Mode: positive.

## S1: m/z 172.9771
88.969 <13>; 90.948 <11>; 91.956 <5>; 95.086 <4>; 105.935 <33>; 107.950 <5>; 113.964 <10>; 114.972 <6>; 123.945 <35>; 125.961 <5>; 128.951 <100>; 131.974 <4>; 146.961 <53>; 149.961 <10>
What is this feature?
Likely inorganic or metal-containing ion. Estimated probability 0.80. RT 52 s.

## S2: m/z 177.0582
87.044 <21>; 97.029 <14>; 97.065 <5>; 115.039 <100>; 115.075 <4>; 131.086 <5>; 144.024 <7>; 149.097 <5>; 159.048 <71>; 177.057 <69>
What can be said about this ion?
Tentative composition C7H13O3S+. Estimated probability 0.84. RT 45 s.
Fragment ions: m/z 87.044 C4H7O2+ (C3H6OS lost); m/z 97.029 C5H5O2+ (C2H8OS lost); m/z 97.065 C6H9O+ (CH4O2S lost); m/z 115.039 C5H7O3+ (C2H6S lost); m/z 115.075 C6H11O2+ (CH2OS lost); m/z 159.048 C7H11O2S+ (H2O lost); m/z 177.057 precursor

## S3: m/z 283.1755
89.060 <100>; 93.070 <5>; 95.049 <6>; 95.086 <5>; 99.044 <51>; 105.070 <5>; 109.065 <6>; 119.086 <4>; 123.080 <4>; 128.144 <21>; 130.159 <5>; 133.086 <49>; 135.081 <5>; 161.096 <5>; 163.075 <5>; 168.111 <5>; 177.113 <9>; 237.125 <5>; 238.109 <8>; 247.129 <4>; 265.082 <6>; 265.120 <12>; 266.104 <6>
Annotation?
[M+H]+ of C12H26O7; best candidate, uncertain: Hexaethylene glycol, OCCOCCOCCOCCOCCOCCO. A better scan would help confirm this. Estimated probability 0.58. RT 44 s.
Fragment ions: m/z 89.060 C4H9O2+ (C8H18O5 lost); m/z 93.070 C7H9+ (C5H18O7 lost); m/z 95.049 C6H7O+ (C6H20O6 lost); m/z 95.086 C7H11+ (C5H16O7 lost); m/z 99.044 C5H7O2+ (C7H20O5 lost); m/z 105.070 C8H9+ (C4H18O7 lost); m/z 109.065 C7H9O+ (C5H18O6 lost); m/z 119.086 C9H11+ (C3H16O7 lost); m/z 177.113 C8H17O4+ (C4H10O3 lost)
Possible structures for C12H26O7 [M+H]+ (probability): Hexaethylene glycol, OCCOCCOCCOCCOCCOCCO 0.58; something else 0.42

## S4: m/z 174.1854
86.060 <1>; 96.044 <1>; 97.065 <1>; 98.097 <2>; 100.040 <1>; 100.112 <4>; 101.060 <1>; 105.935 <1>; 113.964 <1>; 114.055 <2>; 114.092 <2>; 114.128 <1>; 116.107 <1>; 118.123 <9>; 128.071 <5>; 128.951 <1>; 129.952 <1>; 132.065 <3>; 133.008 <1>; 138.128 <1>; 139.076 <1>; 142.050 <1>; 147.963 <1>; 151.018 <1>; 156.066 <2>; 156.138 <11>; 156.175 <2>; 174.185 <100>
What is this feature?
Likely formula C10H23NO ([M+H]+, ion C10H24NO+). RT 50 s.

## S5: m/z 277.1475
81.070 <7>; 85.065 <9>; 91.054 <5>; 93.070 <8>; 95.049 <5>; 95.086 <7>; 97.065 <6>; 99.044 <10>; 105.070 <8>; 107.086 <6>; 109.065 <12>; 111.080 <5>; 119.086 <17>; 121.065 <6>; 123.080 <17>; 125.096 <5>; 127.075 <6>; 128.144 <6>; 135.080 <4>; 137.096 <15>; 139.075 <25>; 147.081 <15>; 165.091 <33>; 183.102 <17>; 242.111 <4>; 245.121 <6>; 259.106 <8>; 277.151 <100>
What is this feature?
The ion at 139.075 would be the monomer if this is a proton-bound dimer. Mass differences fit CH4O to 245.121, H2O + NH3 to 242.111. By mass alone: 127.075 C7H11O2+, 125.096 C8H13O+, 119.086 C9H11+, 111.080 C7H11O+, 107.086 C8H11+, 105.070 C8H9+, 99.044 C5H7O2+, 97.065 C6H9O+, 95.086 C7H11+, 93.070 C7H9+, 91.054 C7H7+, 85.065 C5H9O+, 81.070 C6H9+. RT 43 s.

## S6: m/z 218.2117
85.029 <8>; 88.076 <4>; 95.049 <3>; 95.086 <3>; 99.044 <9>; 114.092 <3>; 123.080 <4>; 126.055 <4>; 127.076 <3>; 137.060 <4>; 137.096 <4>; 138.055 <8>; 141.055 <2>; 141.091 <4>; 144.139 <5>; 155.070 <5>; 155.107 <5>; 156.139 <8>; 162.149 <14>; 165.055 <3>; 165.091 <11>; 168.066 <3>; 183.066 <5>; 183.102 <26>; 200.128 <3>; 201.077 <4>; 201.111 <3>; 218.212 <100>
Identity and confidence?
Tentative composition C12H28NO2+. RT 49 s.

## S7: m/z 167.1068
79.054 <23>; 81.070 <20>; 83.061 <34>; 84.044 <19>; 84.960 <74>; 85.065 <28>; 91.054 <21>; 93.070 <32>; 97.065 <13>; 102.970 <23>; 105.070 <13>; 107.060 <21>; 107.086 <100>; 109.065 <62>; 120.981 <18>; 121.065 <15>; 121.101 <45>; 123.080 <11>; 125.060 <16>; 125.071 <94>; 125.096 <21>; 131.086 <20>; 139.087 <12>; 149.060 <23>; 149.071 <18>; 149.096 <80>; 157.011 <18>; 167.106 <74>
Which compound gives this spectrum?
Likely formula C10H14O2 ([M+H]+, ion C10H15O2+). Estimated probability 0.78. RT 50 s.
Fragment ions: m/z 79.054 C6H7+ (C4H8O2 lost); m/z 81.070 C6H9+ (C4H6O2 lost); m/z 85.065 C5H9O+ (C5H6O lost); m/z 91.054 C7H7+ (C3H8O2 lost); m/z 93.070 C7H9+ (C3H6O2 lost); m/z 97.065 C6H9O+ (C4H6O lost); m/z 105.070 C8H9+ (C2H6O2 lost); m/z 107.086 C8H11+ (C2H4O2 lost); m/z 109.065 C7H9O+ (C3H6O lost); m/z 121.065 C8H9O+ (C2H6O lost); m/z 125.060 C7H9O2+ (C3H6 lost); m/z 125.096 C8H13O+ (C2H2O lost); m/z 131.086 C10H11+ (2 H2O lost); m/z 167.106 precursor

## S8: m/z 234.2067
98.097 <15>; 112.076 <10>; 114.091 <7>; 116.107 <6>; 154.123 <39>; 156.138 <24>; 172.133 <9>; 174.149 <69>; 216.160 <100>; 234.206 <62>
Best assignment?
Ion formula C12H28NO3+; adduct and structure open. A better scan would help confirm this. Estimated probability 0.96. RT 42 s.
Fragment ions: m/z 98.097 C6H12N+ (C6H16O3 lost); m/z 112.076 C6H10NO+ (C6H18O2 lost); m/z 114.091 C6H12NO+ (C6H16O2 lost); m/z 116.107 C6H14NO+ (C6H14O2 lost); m/z 154.123 C9H16NO+ (C3H12O2 lost); m/z 156.138 C9H18NO+ (C3H10O2 lost); m/z 172.133 C9H18NO2+ (C3H10O lost); m/z 174.149 C9H20NO2+ (C3H8O lost); m/z 234.206 precursor

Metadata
Source given for the study: environmental samples
Instrument: Q Exactive
Study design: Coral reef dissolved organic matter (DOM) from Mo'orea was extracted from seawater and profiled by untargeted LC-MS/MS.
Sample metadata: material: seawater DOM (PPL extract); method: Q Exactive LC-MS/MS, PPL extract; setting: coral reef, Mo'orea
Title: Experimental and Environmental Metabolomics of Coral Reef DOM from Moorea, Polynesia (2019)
